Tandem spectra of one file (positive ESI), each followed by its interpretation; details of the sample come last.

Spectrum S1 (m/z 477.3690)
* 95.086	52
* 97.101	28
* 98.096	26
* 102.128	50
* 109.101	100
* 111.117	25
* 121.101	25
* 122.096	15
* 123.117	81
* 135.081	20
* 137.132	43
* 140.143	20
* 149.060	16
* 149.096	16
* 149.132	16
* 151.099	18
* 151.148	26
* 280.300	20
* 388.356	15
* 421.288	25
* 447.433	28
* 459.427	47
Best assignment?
Tentative formulas, best first: C28H49N2O4+ 0.10. Low-mass fragments fit 149.132 C11H17+, 140.143 C9H18N+, 137.132 C10H17+, 123.117 C9H15+, 122.096 C8H12N+, 121.101 C9H13+, 111.117 C8H15+, 109.101 C8H13+, 102.128 C6H16N+, 98.096 C6H12N+, 97.101 C7H13+, 95.086 C7H11+. Retention time: 41.5 min.

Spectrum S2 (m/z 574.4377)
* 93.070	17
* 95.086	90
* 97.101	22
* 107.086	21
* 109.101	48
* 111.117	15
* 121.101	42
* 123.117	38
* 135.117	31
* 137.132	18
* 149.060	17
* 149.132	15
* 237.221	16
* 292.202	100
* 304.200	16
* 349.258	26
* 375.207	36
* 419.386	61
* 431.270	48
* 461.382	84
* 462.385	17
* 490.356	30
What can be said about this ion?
Low-mass fragments fit 135.117 C10H15+, 123.117 C9H15+, 121.101 C9H13+, 111.117 C8H15+, 109.101 C8H13+, 107.086 C8H11+, 97.101 C7H13+, 95.086 C7H11+, 93.070 C7H9+. Retention time: 42.2 min.

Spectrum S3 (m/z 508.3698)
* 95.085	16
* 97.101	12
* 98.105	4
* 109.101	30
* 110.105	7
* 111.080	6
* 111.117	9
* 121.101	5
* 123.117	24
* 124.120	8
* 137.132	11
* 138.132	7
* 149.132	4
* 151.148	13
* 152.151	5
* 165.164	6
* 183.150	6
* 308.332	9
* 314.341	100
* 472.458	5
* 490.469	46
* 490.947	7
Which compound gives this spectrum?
Low-mass fragments fit 165.164 C12H21+, 151.148 C11H19+, 137.132 C10H17+, 123.117 C9H15+, 111.117 C8H15+, 109.101 C8H13+, 97.101 C7H13+, 95.085 C7H11+. Retention time: 41.7 min.

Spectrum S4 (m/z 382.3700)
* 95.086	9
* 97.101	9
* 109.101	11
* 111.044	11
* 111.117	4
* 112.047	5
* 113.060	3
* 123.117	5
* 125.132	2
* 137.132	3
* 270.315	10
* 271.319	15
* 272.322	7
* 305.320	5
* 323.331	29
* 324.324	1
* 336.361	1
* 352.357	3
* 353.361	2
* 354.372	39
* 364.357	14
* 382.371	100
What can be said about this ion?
Low-mass fragments fit 137.132 C10H17+, 125.132 C9H17+, 123.117 C9H15+, 111.117 C8H15+, 109.101 C8H13+, 97.101 C7H13+, 95.086 C7H11+. Retention time: 41.6 min.

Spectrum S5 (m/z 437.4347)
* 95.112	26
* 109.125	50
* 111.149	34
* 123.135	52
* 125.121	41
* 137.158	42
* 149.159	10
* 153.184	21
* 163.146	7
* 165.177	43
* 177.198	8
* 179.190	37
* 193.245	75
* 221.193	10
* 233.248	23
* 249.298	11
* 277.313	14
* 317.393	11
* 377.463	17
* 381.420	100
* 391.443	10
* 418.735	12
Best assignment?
Ion formula C29H57O2+; adduct and structure open. This scan alone may not settle the call. Some main peaks are unassigned, so the spectrum may be mixed. Retention time: 41.3 min.

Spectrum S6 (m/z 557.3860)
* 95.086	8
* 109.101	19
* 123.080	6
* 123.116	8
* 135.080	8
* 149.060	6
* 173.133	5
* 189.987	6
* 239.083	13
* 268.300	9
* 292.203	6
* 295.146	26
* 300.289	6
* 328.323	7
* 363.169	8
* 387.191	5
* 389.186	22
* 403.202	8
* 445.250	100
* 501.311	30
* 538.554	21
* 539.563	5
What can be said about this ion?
Low-mass fragments fit 123.116 C9H15+, 109.101 C8H13+, 95.086 C7H11+. Retention time: 41.2 min.

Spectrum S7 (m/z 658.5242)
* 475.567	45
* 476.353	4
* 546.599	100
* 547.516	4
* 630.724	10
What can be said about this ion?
Likely inorganic or metal-containing ion. This scan alone may not settle the call. (p = 0.76). Retention time: 41.9 min.

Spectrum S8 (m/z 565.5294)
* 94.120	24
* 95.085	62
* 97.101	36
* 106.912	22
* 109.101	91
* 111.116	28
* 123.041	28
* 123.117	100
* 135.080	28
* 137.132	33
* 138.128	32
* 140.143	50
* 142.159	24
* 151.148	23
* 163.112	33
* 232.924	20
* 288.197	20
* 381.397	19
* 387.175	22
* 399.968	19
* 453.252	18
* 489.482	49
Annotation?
Tentative formulas, best first: C35H69N2O3+ 0.28. Low-mass fragments fit 151.148 C11H19+, 142.159 C9H20N+, 140.143 C9H18N+, 138.128 C9H16N+, 123.117 C9H15+, 111.116 C8H15+, 109.101 C8H13+, 97.101 C7H13+, 95.085 C7H11+. Retention time: 41.1 min.

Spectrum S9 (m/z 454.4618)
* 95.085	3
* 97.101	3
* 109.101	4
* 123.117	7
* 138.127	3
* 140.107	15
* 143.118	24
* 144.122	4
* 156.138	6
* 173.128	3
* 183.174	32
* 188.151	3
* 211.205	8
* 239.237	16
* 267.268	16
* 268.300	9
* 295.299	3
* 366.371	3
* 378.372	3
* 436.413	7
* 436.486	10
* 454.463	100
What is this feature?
Low-mass fragments fit 123.117 C9H15+, 109.101 C8H13+, 97.101 C7H13+, 95.085 C7H11+. Retention time: 41.5 min.

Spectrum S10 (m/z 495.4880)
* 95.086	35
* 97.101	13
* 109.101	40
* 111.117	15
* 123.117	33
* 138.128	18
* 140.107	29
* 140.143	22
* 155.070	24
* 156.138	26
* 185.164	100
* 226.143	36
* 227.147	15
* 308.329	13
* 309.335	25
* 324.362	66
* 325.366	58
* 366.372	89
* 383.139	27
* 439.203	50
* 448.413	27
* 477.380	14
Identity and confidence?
Low-mass fragments fit 140.143 C9H18N+, 138.128 C9H16N+, 123.117 C9H15+, 111.117 C8H15+, 109.101 C8H13+, 97.101 C7H13+, 95.086 C7H11+. Retention time: 41.4 min.

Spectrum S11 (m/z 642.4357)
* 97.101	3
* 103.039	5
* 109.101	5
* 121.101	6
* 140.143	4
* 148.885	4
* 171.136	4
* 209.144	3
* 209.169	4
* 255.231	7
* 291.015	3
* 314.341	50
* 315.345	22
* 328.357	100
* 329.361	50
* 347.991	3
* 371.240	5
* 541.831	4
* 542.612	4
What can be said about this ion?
Low-mass fragments fit 121.101 C9H13+, 103.039 C4H7O3+. Retention time: 41.9 min.

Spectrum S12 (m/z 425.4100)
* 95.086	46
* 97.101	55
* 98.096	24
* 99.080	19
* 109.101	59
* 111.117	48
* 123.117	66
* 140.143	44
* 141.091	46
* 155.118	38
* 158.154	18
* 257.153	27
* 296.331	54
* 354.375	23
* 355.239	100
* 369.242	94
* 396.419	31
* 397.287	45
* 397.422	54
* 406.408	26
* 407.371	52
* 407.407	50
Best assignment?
Low-mass fragments fit 140.143 C9H18N+, 123.117 C9H15+, 111.117 C8H15+, 109.101 C8H13+, 98.096 C6H12N+, 97.101 C7H13+, 95.086 C7H11+. Retention time: 41.6 min.

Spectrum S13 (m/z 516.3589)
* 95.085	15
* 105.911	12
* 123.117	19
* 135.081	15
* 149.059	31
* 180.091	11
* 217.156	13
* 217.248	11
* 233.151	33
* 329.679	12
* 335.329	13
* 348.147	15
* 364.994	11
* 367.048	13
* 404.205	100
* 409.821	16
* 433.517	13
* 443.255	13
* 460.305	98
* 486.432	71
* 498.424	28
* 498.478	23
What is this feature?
Low-mass fragments fit 123.117 C9H15+, 95.085 C7H11+. Retention time: 41.6 min.

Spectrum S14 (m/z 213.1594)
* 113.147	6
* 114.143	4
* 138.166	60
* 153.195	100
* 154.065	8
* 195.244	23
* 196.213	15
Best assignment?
Best ion formula, uncertain: C11H21N2O2+. This scan alone may not settle the call. Some main peaks are unassigned, so the spectrum may be mixed. Retention time: 41.6 min.

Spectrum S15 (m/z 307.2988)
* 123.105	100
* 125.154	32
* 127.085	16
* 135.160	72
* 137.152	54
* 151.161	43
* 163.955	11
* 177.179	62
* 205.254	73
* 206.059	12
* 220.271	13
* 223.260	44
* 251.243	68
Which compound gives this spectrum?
Ion formula C21H39O+; adduct and structure open. This scan alone may not settle the call. Some main peaks are unassigned, so the spectrum may be mixed. Retention time: 41.8 min.

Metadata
Organism: Homo sapiens
Mass spectrometer: LTQ Orbitrap Velos
Preparation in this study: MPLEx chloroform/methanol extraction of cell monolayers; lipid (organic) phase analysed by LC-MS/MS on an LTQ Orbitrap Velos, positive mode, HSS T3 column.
Run details: method: lipidomics LC-MS/MS positive mode, HSS T3 column, LTQ Orbitrap Velos; material: primary human airway epithelial cells; treatment: mock infection; time: 36 h
Data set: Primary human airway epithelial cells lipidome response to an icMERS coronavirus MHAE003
